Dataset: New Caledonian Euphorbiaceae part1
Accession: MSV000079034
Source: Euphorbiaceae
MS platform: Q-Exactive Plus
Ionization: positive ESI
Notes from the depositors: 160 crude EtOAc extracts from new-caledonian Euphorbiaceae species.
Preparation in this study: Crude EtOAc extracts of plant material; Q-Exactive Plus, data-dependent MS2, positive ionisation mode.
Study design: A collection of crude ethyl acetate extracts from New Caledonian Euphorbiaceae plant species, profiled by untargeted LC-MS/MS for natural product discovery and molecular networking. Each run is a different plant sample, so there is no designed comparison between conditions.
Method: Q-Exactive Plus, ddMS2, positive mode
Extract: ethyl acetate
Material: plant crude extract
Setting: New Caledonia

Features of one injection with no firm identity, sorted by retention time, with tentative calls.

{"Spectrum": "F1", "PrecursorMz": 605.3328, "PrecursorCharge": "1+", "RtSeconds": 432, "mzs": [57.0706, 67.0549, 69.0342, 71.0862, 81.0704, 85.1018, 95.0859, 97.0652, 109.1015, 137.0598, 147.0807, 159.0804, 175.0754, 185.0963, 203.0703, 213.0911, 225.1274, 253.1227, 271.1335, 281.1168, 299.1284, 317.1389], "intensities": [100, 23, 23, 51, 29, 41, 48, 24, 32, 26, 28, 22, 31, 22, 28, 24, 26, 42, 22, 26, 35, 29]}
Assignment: Low-mass fragments fit 109.1015 C8H13+, 97.0652 C6H9O+, 95.0859 C7H11+, 85.1018 C6H13+, 81.0704 C6H9+, 71.0862 C5H11+, 69.0342 C4H5O+, 67.0549 C5H7+, 57.0706 C4H9+. No confident formula. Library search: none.

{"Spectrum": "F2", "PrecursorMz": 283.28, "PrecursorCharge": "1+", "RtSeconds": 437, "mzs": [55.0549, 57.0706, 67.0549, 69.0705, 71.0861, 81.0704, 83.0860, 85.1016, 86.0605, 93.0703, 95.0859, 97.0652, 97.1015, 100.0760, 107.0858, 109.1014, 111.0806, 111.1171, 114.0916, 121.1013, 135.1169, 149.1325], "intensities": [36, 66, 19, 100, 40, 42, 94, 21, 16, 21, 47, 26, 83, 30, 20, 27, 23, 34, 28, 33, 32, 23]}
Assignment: Low-mass fragments fit 83.0860 C6H11+, 81.0704 C6H9+, 71.0861 C5H11+, 69.0705 C5H9+, 67.0549 C5H7+, 57.0706 C4H9+, 55.0549 C4H7+. No confident formula. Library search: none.

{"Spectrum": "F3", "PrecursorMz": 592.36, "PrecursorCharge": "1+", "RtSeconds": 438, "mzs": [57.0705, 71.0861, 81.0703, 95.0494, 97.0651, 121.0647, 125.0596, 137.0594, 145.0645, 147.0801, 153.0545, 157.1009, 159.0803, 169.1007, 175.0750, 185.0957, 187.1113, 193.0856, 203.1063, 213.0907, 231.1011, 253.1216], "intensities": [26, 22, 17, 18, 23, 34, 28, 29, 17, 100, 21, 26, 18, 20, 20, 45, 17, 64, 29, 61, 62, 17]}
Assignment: Low-mass fragments fit 169.1007 C13H13+, 157.1009 C12H13+, 125.0596 C7H9O2+, 121.0647 C8H9O+, 97.0651 C6H9O+, 95.0494 C6H7O+, 81.0703 C6H9+, 71.0861 C5H11+, 57.0705 C4H9+. No confident formula. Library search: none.

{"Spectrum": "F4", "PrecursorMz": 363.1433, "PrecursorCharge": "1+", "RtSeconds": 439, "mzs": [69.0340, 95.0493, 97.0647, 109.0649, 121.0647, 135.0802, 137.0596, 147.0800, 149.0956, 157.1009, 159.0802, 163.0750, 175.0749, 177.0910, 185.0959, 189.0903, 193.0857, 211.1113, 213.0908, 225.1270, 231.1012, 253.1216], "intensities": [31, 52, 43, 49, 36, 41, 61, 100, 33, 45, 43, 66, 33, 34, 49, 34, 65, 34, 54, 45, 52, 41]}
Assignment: Low-mass fragments fit 157.1009 C12H13+, 109.0649 C7H9O+, 97.0647 C6H9O+, 95.0493 C6H7O+, 69.0340 C4H5O+. No confident formula. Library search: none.

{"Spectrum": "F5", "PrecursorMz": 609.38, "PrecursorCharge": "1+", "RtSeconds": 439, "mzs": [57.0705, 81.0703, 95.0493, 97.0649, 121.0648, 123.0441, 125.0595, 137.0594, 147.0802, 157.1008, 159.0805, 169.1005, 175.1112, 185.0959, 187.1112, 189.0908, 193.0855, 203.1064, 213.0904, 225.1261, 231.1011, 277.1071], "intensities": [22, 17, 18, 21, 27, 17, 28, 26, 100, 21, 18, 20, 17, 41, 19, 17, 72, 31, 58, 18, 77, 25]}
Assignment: Ion formula probably C33H54NO9+. What was isolated is the M+1 isotope of that ion.

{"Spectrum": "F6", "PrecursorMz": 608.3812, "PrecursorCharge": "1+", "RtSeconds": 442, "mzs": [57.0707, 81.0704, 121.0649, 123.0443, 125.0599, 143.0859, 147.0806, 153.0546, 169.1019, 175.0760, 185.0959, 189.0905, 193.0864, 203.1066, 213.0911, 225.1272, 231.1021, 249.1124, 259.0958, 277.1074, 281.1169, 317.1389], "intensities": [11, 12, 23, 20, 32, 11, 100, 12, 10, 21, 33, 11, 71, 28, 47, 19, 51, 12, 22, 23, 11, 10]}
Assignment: Low-mass fragments fit 169.1019 C13H13+, 153.0546 C8H9O3+, 143.0859 C11H11+, 125.0599 C7H9O2+, 123.0443 C7H7O2+, 121.0649 C8H9O+, 81.0704 C6H9+, 57.0707 C4H9+. No confident formula. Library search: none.

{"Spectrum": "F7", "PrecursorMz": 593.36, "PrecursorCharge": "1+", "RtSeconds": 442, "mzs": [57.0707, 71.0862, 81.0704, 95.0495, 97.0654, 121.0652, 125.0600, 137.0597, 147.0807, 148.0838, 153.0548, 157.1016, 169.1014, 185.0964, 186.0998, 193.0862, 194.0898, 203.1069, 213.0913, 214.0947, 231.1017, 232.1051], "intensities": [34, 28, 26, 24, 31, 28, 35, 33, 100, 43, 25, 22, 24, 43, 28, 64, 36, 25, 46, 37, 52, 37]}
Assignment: Low-mass fragments fit 169.1014 C13H13+, 157.1016 C12H13+, 153.0548 C8H9O3+, 125.0600 C7H9O2+, 121.0652 C8H9O+, 97.0654 C6H9O+, 95.0495 C6H7O+, 81.0704 C6H9+, 71.0862 C5H11+, 57.0707 C4H9+. No confident formula. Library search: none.

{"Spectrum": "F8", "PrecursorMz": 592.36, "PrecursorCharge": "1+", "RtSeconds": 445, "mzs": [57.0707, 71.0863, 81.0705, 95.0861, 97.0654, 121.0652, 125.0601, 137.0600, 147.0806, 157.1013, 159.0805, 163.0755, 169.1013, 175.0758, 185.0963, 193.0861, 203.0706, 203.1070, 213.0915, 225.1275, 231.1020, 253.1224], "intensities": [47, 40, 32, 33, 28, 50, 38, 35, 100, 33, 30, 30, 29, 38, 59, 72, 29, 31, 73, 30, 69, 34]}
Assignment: Low-mass fragments fit 169.1013 C13H13+, 157.1013 C12H13+, 125.0601 C7H9O2+, 121.0652 C8H9O+, 97.0654 C6H9O+, 95.0861 C7H11+, 81.0705 C6H9+, 71.0863 C5H11+. No confident formula. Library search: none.

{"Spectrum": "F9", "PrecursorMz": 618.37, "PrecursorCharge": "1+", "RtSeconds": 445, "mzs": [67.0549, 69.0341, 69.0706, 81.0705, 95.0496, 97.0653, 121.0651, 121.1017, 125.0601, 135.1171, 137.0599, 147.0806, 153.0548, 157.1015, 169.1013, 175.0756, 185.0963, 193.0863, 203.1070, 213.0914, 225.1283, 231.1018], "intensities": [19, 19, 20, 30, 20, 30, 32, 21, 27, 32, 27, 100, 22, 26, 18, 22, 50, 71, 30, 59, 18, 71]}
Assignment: Low-mass fragments fit 169.1013 C13H13+, 157.1015 C12H13+, 153.0548 C8H9O3+, 135.1171 C10H15+, 125.0601 C7H9O2+, 121.1017 C9H13+, 121.0651 C8H9O+, 97.0653 C6H9O+, 95.0496 C6H7O+, 81.0705 C6H9+, 69.0706 C5H9+, 69.0341 C4H5O+, 67.0549 C5H7+. No confident formula. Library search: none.

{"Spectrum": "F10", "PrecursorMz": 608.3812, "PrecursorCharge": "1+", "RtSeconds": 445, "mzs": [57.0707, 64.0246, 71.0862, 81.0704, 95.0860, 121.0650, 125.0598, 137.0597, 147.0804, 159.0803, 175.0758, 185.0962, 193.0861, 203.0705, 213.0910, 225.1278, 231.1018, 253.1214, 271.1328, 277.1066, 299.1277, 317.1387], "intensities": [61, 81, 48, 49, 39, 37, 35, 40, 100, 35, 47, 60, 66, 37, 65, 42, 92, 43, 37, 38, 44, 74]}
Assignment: Low-mass fragments fit 125.0598 C7H9O2+, 121.0650 C8H9O+, 95.0860 C7H11+, 81.0704 C6H9+, 71.0862 C5H11+, 57.0707 C4H9+. No confident formula. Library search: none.

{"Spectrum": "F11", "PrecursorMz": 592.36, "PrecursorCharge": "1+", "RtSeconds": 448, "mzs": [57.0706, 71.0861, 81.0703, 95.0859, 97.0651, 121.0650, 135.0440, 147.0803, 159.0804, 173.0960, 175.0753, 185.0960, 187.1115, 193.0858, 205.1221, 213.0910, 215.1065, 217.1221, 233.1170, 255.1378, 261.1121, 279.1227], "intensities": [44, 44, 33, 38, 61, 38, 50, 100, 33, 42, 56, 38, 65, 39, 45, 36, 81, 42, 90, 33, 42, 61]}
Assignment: Low-mass fragments fit 121.0650 C8H9O+, 97.0651 C6H9O+, 95.0859 C7H11+, 81.0703 C6H9+, 71.0861 C5H11+, 57.0706 C4H9+. No confident formula. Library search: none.

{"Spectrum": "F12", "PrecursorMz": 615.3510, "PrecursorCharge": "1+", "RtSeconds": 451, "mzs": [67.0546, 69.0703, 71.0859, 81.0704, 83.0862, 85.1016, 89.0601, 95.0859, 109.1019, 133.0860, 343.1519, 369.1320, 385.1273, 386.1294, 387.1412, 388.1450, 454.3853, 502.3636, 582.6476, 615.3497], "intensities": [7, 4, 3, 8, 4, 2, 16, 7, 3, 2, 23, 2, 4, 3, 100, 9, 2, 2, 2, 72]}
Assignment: Low-mass fragments fit 95.0859 C7H11+, 89.0601 C4H9O2+, 81.0704 C6H9+, 67.0546 C5H7+. Often a marker: 89.0601 (polyethylene glycol unit); isomers are possible. No confident formula. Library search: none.

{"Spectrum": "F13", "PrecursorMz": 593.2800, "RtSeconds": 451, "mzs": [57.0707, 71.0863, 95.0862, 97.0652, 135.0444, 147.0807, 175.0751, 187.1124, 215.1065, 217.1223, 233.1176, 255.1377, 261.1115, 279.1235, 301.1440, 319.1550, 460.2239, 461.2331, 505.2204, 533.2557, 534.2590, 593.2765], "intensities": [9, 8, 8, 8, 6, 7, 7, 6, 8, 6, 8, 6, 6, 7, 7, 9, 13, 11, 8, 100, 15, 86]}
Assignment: Low-mass fragments fit 97.0652 C6H9O+, 95.0862 C7H11+, 71.0863 C5H11+. No confident formula. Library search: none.

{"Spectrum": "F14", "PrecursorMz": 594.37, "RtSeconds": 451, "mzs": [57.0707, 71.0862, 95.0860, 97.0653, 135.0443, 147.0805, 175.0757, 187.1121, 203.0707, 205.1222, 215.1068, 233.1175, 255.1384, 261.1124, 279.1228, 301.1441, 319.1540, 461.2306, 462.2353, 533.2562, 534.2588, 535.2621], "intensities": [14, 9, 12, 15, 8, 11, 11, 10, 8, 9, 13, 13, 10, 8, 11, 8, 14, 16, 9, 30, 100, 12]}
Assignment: Ion formula probably C33H53O9+. What was isolated is the M+1 isotope of that ion.

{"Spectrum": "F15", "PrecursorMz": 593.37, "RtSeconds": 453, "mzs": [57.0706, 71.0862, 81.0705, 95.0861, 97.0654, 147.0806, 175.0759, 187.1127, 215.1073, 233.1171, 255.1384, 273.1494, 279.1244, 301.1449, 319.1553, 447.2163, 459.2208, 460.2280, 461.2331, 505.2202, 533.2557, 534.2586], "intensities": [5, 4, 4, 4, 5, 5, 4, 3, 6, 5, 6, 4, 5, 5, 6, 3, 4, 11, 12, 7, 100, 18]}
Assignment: Low-mass fragments fit 97.0654 C6H9O+, 57.0706 C4H9+. No confident formula. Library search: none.

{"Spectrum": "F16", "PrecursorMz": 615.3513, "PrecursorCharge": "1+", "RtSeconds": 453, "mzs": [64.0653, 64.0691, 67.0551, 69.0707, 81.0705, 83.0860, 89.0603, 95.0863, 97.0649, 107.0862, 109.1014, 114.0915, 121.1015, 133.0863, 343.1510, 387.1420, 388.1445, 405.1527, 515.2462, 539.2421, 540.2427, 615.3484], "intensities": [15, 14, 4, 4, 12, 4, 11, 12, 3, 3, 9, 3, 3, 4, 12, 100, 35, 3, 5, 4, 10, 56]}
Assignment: Low-mass fragments fit 109.1014 C8H13+, 95.0863 C7H11+, 89.0603 C4H9O2+, 81.0705 C6H9+. No confident formula. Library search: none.

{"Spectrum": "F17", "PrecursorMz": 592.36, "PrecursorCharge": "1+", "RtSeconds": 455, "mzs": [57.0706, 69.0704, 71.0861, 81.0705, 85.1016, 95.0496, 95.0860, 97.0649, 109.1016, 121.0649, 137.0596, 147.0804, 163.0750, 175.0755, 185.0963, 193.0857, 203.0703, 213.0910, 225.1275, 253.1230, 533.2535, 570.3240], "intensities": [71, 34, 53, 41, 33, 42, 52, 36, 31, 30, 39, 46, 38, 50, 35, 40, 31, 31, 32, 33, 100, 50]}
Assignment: Low-mass fragments fit 121.0649 C8H9O+, 109.1016 C8H13+, 97.0649 C6H9O+, 95.0860 C7H11+, 95.0496 C6H7O+, 85.1016 C6H13+, 81.0705 C6H9+, 71.0861 C5H11+, 69.0704 C5H9+, 57.0706 C4H9+. No confident formula. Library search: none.

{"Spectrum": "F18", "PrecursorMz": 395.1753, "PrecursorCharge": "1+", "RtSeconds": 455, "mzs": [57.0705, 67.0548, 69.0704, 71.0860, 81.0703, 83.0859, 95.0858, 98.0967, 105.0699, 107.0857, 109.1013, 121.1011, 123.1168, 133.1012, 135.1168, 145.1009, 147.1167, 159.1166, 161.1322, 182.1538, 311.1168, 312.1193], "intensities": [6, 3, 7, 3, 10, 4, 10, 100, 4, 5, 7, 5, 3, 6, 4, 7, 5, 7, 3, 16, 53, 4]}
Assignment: Low-mass fragments fit 159.1166 C12H15+, 147.1167 C11H15+, 145.1009 C11H13+, 133.1012 C10H13+, 109.1013 C8H13+, 98.0967 C6H12N+, 95.0858 C7H11+, 81.0703 C6H9+, 69.0704 C5H9+, 57.0705 C4H9+. No confident formula. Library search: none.

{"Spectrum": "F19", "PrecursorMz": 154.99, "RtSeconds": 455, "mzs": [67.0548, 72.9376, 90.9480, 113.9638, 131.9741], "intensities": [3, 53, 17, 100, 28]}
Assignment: Likely inorganic or metal-containing ion.

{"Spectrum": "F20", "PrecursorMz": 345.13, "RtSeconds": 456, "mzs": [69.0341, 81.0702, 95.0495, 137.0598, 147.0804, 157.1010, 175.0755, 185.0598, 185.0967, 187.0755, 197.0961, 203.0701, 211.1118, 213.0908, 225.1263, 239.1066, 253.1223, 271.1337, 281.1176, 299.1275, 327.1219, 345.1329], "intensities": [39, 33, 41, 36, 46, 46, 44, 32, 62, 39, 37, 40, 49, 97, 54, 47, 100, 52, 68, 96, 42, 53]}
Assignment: Low-mass fragments fit 157.1010 C12H13+, 95.0495 C6H7O+, 81.0702 C6H9+, 69.0341 C4H5O+. No confident formula. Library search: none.

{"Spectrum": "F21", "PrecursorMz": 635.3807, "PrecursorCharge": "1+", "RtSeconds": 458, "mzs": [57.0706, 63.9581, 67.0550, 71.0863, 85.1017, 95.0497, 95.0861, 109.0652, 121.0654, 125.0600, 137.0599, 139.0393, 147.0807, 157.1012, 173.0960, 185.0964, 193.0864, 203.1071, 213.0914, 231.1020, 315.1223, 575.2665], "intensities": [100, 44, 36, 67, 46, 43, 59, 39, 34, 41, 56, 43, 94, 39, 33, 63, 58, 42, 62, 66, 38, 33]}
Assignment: Low-mass fragments fit 157.1012 C12H13+, 139.0393 C7H7O3+, 125.0600 C7H9O2+, 121.0654 C8H9O+, 109.0652 C7H9O+, 95.0861 C7H11+, 95.0497 C6H7O+, 85.1017 C6H13+, 71.0863 C5H11+, 67.0550 C5H7+, 57.0706 C4H9+. No confident formula. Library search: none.

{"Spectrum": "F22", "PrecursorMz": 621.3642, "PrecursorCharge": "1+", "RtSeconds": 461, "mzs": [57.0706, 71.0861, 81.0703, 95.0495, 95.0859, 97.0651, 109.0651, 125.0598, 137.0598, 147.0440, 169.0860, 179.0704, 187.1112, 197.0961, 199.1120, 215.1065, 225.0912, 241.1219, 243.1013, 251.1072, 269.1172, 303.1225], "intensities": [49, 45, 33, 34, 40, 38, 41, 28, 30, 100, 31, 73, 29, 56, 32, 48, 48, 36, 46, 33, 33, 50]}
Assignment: Low-mass fragments fit 125.0598 C7H9O2+, 109.0651 C7H9O+, 97.0651 C6H9O+, 95.0859 C7H11+, 95.0495 C6H7O+, 81.0703 C6H9+, 71.0861 C5H11+, 57.0706 C4H9+. No confident formula. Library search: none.
